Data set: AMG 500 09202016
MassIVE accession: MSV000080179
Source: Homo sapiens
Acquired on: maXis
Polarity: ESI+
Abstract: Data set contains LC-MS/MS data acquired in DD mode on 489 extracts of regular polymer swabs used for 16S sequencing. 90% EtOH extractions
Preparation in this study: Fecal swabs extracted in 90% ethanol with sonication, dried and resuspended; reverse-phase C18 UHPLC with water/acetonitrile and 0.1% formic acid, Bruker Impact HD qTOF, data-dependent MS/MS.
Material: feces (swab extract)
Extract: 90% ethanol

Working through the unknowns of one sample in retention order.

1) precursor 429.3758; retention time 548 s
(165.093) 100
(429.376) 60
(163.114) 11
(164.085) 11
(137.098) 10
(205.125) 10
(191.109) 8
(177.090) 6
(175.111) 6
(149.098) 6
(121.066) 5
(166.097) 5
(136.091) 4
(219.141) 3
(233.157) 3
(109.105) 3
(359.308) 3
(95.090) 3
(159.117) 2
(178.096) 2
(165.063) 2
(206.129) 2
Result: Tentative composition C29H49O2+.
Peak formulas, by exact mass: 121.066 C8H9O+ | 137.098 C9H13O+ | 149.098 C10H13O+ | 163.114 C11H15O+ | 165.093 C10H13O2+ | 177.090 C11H13O2+ | 191.109 C12H15O2+ | 205.125 C13H17O2+ | 429.376 C29H49O2+ precursor
Possible structures for C29H48O2 [M+H]+ (probability): C=C(C)CCCC(C)CCCC(C)CCCC1(C)CCc2c(C)c(O)c(C)c(C)c2O1: 30% | Cc1c(C)c2c(c(C)c1O)CCC(C)(CCCC(C)CCCC(C)CCC1CC1C)O2: 6% | C=C(C)C(CCC(C)CCCC(C)C)CCC1(C)CCc2c(C)c(O)c(C)c(C)c2O1: 3% | none of these: 61%

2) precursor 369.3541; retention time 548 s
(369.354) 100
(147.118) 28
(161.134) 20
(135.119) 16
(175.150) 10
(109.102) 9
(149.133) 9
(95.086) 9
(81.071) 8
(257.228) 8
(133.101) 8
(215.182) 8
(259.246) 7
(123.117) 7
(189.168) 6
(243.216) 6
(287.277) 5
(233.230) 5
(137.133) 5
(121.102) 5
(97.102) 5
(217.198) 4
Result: Tentatively Cholesterol, CC(C)CCCC(C)C1CCC2C3CC=C4CC(O)CCC4(C)C3CCC12C (C27H46O, [M+H-H2O]+).
Peak formulas, by exact mass: 81.071 C6H9+ | 95.086 C7H11+ | 97.102 C7H13+ | 109.102 C8H13+ | 121.102 C9H13+ | 123.117 C9H15+ | 133.101 C10H13+ | 137.133 C10H17+ | 147.118 C11H15+ | 149.133 C11H17+ | 161.134 C12H17+ | 175.150 C13H19+ (C14H26 lost) | 215.182 C16H23+ (C11H22 lost) | 217.198 C16H25+ (C11H20 lost) | 233.230 C17H29+ (C10H16 lost) | 257.228 C19H29+ (C8H16 lost) | 287.277 C21H35+ (C6H10 lost) | 369.354 C27H45+ precursor
Possible structures for C27H46O [M+H-H2O]+ (probability): Cholesterol, CC(C)CCCC(C)C1CCC2C3CC=C4CC(O)CCC4(C)C3CCC12C: 61% | none of these: 39%

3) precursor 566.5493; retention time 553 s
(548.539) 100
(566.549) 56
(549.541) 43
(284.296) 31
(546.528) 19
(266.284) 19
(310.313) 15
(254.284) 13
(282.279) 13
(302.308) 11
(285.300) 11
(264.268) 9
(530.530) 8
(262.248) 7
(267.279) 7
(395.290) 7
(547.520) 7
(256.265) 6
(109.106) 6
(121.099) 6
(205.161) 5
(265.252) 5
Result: Tentatively the lipid Cer 36:1;O2 (C36H71NO3, [M+H]+).
Peak formulas, by exact mass: 205.161 C14H21O+ | 254.284 C17H36N+ | 256.265 C16H34NO+ | 264.268 C18H34N+ | 265.252 C18H33O+ | 266.284 C18H36N+ | 282.279 C18H36NO+ | 284.296 C18H38NO+ | 302.308 C18H40NO2+ | 310.313 C20H40NO+ | 530.530 C36H68NO+ (2 H2O lost) | 548.539 C36H70NO2+ (H2O lost) | 566.549 C36H72NO3+ precursor

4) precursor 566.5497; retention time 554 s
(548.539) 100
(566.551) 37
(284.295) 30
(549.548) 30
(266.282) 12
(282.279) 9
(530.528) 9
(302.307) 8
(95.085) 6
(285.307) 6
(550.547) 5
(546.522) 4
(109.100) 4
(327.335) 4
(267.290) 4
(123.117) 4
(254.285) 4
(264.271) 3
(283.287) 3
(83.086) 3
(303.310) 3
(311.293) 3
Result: Tentatively the lipid Cer 36:1;O2 (C36H71NO3, [M+H]+).
Peak formulas, by exact mass: 95.085 C7H11+ | 282.279 C18H36NO+ | 284.295 C18H38NO+ | 302.307 C18H40NO2+ | 530.528 C36H68NO+ (2 H2O lost) | 548.539 C36H70NO2+ (H2O lost) | 566.551 C36H72NO3+ precursor

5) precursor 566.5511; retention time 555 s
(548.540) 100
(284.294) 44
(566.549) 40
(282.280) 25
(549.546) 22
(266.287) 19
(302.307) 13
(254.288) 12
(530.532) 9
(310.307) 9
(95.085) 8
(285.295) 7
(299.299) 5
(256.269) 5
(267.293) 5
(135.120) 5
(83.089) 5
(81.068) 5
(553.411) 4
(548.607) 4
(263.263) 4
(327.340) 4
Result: Tentatively the lipid Cer 36:1;O2 (C36H71NO3, [M+H]+).
Peak formulas, by exact mass: 95.085 C7H11+ | 254.288 C17H36N+ | 266.287 C18H36N+ | 282.280 C18H36NO+ | 284.294 C18H38NO+ | 299.299 C19H39O2+ | 302.307 C18H40NO2+ | 530.532 C36H68NO+ (2 H2O lost) | 548.540 C36H70NO2+ (H2O lost) | 566.549 C36H72NO3+ precursor

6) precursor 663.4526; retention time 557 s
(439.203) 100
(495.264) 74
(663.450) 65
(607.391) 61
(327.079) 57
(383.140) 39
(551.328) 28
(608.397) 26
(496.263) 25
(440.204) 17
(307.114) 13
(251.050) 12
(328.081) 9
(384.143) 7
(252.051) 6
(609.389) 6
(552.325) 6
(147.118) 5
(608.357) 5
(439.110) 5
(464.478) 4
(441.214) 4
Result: Mass differences fit C4H8 to 607.391. Fragments with one fitting formula: 147.118 C11H15+.

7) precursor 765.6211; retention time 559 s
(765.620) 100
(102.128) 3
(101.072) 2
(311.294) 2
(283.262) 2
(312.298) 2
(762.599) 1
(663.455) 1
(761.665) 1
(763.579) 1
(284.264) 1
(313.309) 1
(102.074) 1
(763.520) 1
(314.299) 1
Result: Fragments with one fitting formula: 102.128 C6H16N+, 101.072 C4H9N2O+.

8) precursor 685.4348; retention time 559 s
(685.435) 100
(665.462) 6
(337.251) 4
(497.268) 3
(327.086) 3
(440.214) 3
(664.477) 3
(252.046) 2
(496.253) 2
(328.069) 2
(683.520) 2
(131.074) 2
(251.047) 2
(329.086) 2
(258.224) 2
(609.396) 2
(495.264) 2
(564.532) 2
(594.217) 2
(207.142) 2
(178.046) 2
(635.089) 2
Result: Tentative composition C42H63NaO4P+. Another ion of the same compound would help confirm this.

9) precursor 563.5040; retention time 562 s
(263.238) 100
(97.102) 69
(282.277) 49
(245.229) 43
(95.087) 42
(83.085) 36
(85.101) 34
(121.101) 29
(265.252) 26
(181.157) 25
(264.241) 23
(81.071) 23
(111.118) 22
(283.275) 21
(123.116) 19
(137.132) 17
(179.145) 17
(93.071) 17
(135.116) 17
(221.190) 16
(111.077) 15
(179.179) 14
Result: Tentative composition C36H67O4+. A better scan would help confirm this.
Peak formulas, by exact mass: 81.071 C6H9+ | 83.085 C6H11+ | 85.101 C6H13+ | 93.071 C7H9+ | 95.087 C7H11+ | 97.102 C7H13+ | 111.118 C8H15+ | 121.101 C9H13+ | 123.116 C9H15+ | 179.145 C12H19O+ | 179.179 C13H23+ | 221.190 C15H25O+ | 245.229 C18H29+ | 263.238 C18H31O+ | 265.252 C18H33O+

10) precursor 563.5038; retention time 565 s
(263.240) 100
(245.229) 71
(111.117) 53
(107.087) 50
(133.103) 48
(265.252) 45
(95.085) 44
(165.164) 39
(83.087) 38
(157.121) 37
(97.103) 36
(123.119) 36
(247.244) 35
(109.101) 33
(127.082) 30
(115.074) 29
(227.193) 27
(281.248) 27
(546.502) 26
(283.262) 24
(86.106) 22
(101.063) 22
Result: Tentative composition C36H67O4+. A better scan would help confirm this.
Peak formulas, by exact mass: 83.087 C6H11+ | 95.085 C7H11+ | 97.103 C7H13+ | 107.087 C8H11+ | 109.101 C8H13+ | 111.117 C8H15+ | 123.119 C9H15+ | 133.103 C10H13+ | 165.164 C12H21+ | 245.229 C18H29+ | 247.244 C18H31+ | 263.240 C18H31O+ | 265.252 C18H33O+ | 281.248 C18H33O2+

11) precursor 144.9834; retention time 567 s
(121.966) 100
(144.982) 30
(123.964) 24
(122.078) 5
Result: Composition C5H2N2NaS+; not identified further. Some main peaks are unassigned, so the spectrum may be mixed.

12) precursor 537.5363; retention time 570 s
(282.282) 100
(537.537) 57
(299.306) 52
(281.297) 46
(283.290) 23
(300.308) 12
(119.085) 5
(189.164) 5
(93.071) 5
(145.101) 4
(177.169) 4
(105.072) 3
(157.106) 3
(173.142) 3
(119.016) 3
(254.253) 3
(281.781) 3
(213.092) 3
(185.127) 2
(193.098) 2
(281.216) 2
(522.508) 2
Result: [M+H]+ of C34H68N2O2; a weak lead is N-[2-(hexadecanoylamino)ethyl]hexadecanamide, CCCCCCCCCCCCCCCC(=O)NCCNC(=O)CCCCCCCCCCCCCCC or something close to it. Class: Fatty Acyls.
Peak formulas, by exact mass: 93.071 C7H9+ | 119.085 C9H11+ | 189.164 C14H21+ | 281.297 C18H37N2+ | 282.282 C18H36NO+ | 299.306 C18H39N2O+ | 537.537 C34H69N2O2+ precursor
Possible structures for C34H68N2O2 [M+H]+ (probability): N-[2-(hexadecanoylamino)ethyl]hexadecanamide, CCCCCCCCCCCCCCCC(=O)NCCNC(=O)CCCCCCCCCCCCCCC: 65% | none of these: 35%

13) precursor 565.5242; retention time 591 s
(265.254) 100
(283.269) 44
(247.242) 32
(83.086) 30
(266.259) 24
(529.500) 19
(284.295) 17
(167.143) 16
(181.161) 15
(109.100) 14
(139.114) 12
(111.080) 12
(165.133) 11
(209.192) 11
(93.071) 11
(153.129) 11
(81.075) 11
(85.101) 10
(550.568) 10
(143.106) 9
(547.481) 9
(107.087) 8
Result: Tentative composition C36H69O4+. Class: Fatty Acyls.
Peak formulas, by exact mass: 83.086 C6H11+ | 85.101 C6H13+ | 93.071 C7H9+ | 107.087 C8H11+ | 111.080 C7H11O+ | 143.106 C8H15O2+ | 153.129 C10H17O+ | 167.143 C11H19O+ | 181.161 C12H21O+ | 209.192 C14H25O+ | 247.242 C18H31+ | 265.254 C18H33O+ | 529.500 C36H65O2+ (2 H2O lost)

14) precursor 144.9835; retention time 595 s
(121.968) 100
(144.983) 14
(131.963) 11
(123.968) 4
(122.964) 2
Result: Tentative composition C5H2N2NaS+. A better scan would help confirm this. Some main peaks are unassigned, so the spectrum may be mixed.

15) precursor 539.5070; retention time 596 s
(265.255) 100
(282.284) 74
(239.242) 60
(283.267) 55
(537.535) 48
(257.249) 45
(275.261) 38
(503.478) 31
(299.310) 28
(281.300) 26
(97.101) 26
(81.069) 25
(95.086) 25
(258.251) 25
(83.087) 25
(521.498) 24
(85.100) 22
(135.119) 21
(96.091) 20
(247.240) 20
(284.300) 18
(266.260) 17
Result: Composition C34H67O4+; not identified further.

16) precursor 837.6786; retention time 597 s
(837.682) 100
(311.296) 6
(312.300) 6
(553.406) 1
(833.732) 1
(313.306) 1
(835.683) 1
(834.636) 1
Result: Tentative composition C48H94NaO9+.

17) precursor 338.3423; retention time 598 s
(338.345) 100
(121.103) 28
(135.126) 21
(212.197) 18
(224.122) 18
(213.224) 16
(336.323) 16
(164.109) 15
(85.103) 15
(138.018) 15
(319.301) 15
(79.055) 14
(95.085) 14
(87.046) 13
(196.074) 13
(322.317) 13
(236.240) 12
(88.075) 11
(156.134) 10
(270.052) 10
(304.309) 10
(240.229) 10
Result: Tentative composition C22H44NO+. A better scan would help confirm this.

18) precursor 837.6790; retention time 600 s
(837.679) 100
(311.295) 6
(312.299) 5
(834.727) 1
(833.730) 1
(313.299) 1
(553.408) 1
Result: Tentative composition C48H94NaO9+. Another ion of the same compound would help confirm this.

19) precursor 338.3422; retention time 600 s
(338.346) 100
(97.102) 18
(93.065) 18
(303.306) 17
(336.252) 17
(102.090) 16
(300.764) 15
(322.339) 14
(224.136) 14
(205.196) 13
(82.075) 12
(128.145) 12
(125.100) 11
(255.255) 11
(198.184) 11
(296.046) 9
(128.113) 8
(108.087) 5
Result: Tentative composition C22H44NO+. A better scan would help confirm this.

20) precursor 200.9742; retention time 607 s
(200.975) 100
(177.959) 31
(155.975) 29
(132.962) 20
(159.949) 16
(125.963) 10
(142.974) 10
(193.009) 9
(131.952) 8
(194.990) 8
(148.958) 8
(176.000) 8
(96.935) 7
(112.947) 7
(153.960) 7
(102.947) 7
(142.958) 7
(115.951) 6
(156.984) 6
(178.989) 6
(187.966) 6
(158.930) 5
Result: Reads as inorganic or metal-containing ion. A better scan would help confirm this.

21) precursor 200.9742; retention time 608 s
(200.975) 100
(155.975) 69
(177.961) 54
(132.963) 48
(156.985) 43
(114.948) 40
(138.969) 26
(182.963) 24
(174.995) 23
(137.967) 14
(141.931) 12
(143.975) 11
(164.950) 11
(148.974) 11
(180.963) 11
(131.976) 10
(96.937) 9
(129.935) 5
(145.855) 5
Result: Reads as inorganic or metal-containing ion.

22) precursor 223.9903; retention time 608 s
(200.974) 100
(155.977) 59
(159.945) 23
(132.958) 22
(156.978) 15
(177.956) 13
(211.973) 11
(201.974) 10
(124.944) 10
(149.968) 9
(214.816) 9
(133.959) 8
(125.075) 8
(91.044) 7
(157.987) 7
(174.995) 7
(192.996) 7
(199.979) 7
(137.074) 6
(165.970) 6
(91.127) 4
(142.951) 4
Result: Reads as inorganic or metal-containing ion. A better scan would help confirm this.
